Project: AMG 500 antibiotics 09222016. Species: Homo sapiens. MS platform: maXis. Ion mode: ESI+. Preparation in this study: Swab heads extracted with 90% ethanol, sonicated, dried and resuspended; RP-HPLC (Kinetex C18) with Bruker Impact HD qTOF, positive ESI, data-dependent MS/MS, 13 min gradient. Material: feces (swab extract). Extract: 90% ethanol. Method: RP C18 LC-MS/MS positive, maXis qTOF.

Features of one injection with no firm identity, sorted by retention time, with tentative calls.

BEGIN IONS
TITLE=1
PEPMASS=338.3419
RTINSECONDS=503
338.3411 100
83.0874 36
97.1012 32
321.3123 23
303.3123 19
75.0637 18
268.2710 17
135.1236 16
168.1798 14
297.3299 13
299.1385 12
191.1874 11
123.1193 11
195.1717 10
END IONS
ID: The ion is C22H44NO+. Some main peaks are unassigned, so the spectrum may be mixed.

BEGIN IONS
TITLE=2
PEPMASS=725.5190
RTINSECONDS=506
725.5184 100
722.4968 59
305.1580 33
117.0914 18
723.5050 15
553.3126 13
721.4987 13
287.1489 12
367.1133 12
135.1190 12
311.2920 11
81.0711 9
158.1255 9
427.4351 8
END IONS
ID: Small ions: 117.0914 C6H13O2+.

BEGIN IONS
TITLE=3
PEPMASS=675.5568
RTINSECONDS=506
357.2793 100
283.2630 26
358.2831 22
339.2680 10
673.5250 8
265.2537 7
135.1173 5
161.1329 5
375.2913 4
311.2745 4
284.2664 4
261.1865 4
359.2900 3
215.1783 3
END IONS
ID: Ion C42H75O6+, likely [M+H]+ of C42H74O6; structure open. Class: Steroids and steroid derivatives.
Chance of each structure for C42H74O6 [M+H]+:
  CCCCCCC(O)CCCCCCCCCCC(=O)OC1CCC2(C)C(CCC3C2CC(O)C2(C)C(C(C)CCC(=O)O)CCC32)C1 (in silico) (0.08)
  CCCCCCC(O)CCCCCCCCCCC(=O)OC1CCC2(C)C(C1)CC(O)C1C2CCC2(C)C(C(C)CCC(=O)O)CCC12 (in silico) (0.06)
  other (0.86)
Peak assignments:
  135.1173: C10H15+
  161.1329: C12H17+
  265.2537: C18H33O+
  283.2630: C18H35O2+
  311.2745: C23H35+
  339.2680: C24H35O+
  357.2793: C24H37O2+
  375.2913: C24H39O3+

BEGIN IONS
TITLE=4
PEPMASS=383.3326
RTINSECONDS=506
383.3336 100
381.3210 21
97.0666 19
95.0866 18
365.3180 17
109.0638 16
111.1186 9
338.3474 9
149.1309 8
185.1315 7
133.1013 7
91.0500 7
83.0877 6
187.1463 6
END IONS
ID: Small ions: 133.1013 C10H13+.

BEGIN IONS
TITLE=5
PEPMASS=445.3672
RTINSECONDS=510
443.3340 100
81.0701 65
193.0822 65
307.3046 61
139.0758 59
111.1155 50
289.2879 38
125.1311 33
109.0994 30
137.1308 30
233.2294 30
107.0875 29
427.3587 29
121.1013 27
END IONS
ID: Small ions: 121.1013 C9H13+, 81.0701 C6H9+.

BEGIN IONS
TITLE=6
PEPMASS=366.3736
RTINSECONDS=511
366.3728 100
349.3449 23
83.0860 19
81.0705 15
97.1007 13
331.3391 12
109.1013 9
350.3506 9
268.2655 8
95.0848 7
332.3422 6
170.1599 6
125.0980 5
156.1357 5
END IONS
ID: Probably FA 24:1 amide, C24H47NO, as [M+H]+.

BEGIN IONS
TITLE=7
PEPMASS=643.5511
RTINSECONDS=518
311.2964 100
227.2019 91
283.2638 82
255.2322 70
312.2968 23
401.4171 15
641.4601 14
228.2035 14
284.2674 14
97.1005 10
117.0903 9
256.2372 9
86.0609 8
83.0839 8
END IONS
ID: Ion formula probably C38H75O7+.
Peak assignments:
  97.1005: C7H13+
  117.0903: C6H13O2+
  227.2019: C14H27O2+
  255.2322: C16H31O2+
  283.2638: C18H35O2+

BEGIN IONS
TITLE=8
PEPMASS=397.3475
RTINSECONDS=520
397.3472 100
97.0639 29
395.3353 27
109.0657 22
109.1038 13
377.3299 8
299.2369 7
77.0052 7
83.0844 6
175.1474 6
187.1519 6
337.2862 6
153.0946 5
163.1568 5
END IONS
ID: Ion formula probably C28H45O+.

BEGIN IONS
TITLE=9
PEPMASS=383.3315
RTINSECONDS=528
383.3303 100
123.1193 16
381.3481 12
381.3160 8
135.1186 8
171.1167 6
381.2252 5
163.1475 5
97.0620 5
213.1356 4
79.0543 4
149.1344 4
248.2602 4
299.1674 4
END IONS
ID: Ion formula probably C27H43O+. This scan alone may not settle the call.

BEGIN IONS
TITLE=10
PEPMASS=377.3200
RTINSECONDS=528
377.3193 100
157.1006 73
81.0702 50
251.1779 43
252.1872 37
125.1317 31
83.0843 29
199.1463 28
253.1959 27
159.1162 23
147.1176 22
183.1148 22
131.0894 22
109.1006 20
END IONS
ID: The ion is C28H41+. This scan alone may not settle the call.
Peak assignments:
  81.0702: C6H9+
  109.1006: C8H13+
  125.1317: C9H17+
  147.1176: C11H15+
  157.1006: C12H13+
  159.1162: C12H15+
  252.1872: C19H24+•
  253.1959: C19H25+ (C9H16 lost)
  377.3193: C28H41+ precursor

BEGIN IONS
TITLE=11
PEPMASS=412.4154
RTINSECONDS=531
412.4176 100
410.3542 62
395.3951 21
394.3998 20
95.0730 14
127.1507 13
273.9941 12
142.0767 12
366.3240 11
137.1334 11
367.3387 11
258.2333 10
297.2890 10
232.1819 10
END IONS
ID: Ion formula probably C26H54NO2+.

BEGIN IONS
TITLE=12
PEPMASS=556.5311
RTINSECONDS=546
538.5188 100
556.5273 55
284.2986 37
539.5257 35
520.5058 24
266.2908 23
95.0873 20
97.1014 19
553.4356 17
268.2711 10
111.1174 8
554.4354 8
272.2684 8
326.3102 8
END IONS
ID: Ion C34H70NO4+, likely [M+H]+ of C34H69NO4; structure open. Class: Sphingolipids.
Peak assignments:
  97.1014: C7H13+
  111.1174: C8H15+
  538.5188: C34H68NO3+ (H2O lost)
  556.5273: C34H70NO4+ precursor

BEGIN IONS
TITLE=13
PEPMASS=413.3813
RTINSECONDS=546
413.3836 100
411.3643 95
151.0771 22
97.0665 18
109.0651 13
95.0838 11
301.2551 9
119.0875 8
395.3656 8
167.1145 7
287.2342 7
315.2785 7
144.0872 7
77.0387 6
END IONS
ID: Small ions: 109.0651 C7H9O+, 77.0387 C6H5+.

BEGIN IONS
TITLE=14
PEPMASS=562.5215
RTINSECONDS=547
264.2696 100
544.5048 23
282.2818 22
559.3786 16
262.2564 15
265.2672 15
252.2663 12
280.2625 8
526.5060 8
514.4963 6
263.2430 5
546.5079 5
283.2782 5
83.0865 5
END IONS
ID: Probably Cer 36:3;O2, C36H67NO3, as [M+H]+.

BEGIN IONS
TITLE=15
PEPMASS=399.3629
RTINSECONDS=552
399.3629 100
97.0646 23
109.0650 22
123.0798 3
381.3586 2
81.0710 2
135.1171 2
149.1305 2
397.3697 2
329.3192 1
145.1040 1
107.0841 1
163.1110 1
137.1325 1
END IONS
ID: Tentatively campest-4-en-3-one, CC(C)C(C)CCC(C)C1CCC2C3CCC4=CC(=O)CCC4(C)C3CCC12C (C28H46O, [M+H]+). Class: Steroids and steroid derivatives.
Chance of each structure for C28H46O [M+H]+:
  campest-4-en-3-one, CC(C)C(C)CCC(C)C1CCC2C3CCC4=CC(=O)CCC4(C)C3CCC12C (0.67)
  CCC(C)CCCC(C)C1CCC2C3CCC4=CC(=O)CCC4(C)C3CCC12C (0.03)
  other (0.30)
Peak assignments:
  97.0646: C6H9O+
  109.0650: C7H9O+
  123.0798: C8H11O+
  135.1171: C10H15+
  137.1325: C10H17+
  163.1110: C11H15O+
  329.3192: C24H41+ (C4H6O lost)
  399.3629: C28H47O+ precursor

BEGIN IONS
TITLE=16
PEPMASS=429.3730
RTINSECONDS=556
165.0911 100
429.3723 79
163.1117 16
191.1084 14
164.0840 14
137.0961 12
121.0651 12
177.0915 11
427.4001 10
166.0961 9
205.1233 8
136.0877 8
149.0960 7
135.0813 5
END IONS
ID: Ion C29H49O2+, likely [M+H]+ of C29H48O2; structure open. Class: Prenol lipids.
Chance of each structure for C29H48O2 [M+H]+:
  C=C(C)CCCC(C)CCCC(C)CCCC1(C)CCc2c(C)c(O)c(C)c(C)c2O1 (0.30)
  C=C(C)C(CCC(C)CCCC(C)C)CCC1(C)CCc2c(C)c(O)c(C)c(C)c2O1 (0.03)
  other (0.67)
Peak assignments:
  121.0651: C8H9O+
  135.0813: C9H11O+
  137.0961: C9H13O+
  149.0960: C10H13O+
  163.1117: C11H15O+
  164.0840: C10H12O2+•
  165.0911: C10H13O2+
  177.0915: C11H13O2+
  205.1233: C13H17O2+
  429.3723: C29H49O2+ precursor

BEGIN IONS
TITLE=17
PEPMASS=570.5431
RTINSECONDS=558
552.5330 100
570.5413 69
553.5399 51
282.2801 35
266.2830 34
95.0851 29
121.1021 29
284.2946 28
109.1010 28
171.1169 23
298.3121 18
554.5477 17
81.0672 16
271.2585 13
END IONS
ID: Precursor loses H2O to 552.5330. Small ions: 171.1169 C13H15+, 109.1010 C8H13+, 95.0851 C7H11+.

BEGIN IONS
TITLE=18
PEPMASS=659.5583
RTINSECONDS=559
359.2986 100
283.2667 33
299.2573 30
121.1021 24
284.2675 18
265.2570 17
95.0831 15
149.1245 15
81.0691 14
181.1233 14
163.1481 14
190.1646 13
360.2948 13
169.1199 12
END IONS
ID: The ion is C42H75O5+. This scan alone may not settle the call. Some main peaks are unassigned, so the spectrum may be mixed.

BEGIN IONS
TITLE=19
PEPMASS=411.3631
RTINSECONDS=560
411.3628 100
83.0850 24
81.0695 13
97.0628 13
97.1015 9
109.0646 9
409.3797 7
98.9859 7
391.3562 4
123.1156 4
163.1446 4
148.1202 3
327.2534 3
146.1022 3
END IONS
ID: Ion formula probably C29H47O+.

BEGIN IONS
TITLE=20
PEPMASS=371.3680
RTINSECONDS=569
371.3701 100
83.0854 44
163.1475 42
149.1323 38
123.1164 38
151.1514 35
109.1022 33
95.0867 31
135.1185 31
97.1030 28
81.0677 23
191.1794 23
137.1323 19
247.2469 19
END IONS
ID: Small ions: 163.1475 C12H19+, 149.1323 C11H17+, 137.1323 C10H17+, 123.1164 C9H15+, 83.0854 C6H11+.

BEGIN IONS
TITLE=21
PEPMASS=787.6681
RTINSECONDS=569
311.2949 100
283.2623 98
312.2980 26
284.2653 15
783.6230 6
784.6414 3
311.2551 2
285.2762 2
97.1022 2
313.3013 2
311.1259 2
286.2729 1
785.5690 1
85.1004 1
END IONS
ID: [M+H]+ of C46H90O9; a weak lead is CCCCCCCCCCCCCCCCCC(=O)OCCOCCOCCOCCOCCOCCOC(=O)CCCCCCCCCCCCCCC or something close to it.
Chance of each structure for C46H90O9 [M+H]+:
  CCCCCCCCCCCCCCCCCC(=O)OCCOCCOCCOCCOCCOCCOC(=O)CCCCCCCCCCCCCCC (0.65)
  other (0.35)
Peak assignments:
  283.2623: C18H35O2+
  311.2949: C20H39O2+

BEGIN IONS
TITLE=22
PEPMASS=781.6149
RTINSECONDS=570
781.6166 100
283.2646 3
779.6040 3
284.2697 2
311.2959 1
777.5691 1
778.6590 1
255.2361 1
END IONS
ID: Ion C44H86NaO9+, likely [M+Na]+ of C44H86O9; structure open.
Chance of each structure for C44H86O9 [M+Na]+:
  CCCCCCCCCCCCCCCC(=O)OCCOCCOCCOCCOCCOCCOC(=O)CCCCCCCCCCCCCCC (0.28)
  other (0.72)
Peak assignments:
  283.2646: C18H35O2+
  311.2959: C20H39O2+
  781.6166: C44H86NaO9+ precursor

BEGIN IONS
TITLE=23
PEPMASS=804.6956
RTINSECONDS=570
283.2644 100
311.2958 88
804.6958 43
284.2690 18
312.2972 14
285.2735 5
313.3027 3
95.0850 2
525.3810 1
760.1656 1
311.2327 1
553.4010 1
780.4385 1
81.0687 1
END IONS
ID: Likely CCCCCCCCCCCCCCCCCC(=O)OCCOCCOCCOCCOCCOCCOC(=O)CCCCCCCCCCCCCCC or a close isomer (C46H90O9, [M+NH4]+).
Chance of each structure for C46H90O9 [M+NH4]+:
  CCCCCCCCCCCCCCCCCC(=O)OCCOCCOCCOCCOCCOCCOC(=O)CCCCCCCCCCCCCCC (0.73)
  other (0.27)
Peak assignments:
  283.2644: C18H35O2+
  311.2958: C20H39O2+
  804.6958: C46H94NO9+ precursor

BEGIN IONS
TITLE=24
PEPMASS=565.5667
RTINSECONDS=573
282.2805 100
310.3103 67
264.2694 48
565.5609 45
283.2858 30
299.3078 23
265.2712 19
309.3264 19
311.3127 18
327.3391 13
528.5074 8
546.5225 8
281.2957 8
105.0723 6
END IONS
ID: [M+H]+ of C36H72N2O2; a weak lead is N-[2-(hexadecanoylamino)ethyl]octadecanamide, CCCCCCCCCCCCCCCCCC(=O)NCCNC(=O)CCCCCCCCCCCCCCC or something close to it.
Chance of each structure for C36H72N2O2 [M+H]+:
  N-[2-(hexadecanoylamino)ethyl]octadecanamide, CCCCCCCCCCCCCCCCCC(=O)NCCNC(=O)CCCCCCCCCCCCCCC (0.63)
  other (0.37)
Peak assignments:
  264.2694: C18H34N+
  281.2957: C18H37N2+
  282.2805: C18H36NO+
  309.3264: C20H41N2+
  310.3103: C20H40NO+
  565.5609: C36H73N2O2+ precursor

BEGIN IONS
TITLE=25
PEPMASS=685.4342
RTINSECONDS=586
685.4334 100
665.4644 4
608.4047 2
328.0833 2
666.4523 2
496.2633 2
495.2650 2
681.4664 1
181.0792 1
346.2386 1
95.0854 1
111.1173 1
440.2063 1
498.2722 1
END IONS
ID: The ion is C42H63NaO4P+. Another ion of the same compound would help confirm this.

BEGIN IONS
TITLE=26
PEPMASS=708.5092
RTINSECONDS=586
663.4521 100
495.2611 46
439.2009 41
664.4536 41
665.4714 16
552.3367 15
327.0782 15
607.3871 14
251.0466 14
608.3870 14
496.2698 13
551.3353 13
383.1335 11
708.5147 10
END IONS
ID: Precursor loses C2H7N to 663.4521.

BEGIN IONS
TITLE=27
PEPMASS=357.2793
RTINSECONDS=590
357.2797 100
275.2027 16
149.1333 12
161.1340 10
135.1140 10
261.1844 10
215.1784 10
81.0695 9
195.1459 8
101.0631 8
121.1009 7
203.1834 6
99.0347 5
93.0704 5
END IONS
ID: Ion formula probably C24H37O2+.

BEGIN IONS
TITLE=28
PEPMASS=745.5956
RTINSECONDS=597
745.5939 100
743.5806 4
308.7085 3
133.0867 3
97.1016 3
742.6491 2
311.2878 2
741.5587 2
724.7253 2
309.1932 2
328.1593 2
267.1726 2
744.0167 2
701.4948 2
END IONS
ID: Ion formula probably C44H82NaO7+. Another ion of the same compound would help confirm this.

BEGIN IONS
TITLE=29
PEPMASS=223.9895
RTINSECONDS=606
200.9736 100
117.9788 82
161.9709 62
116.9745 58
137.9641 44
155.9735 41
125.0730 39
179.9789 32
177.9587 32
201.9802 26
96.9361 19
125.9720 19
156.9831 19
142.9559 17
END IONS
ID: Reads as inorganic or metal-containing ion.
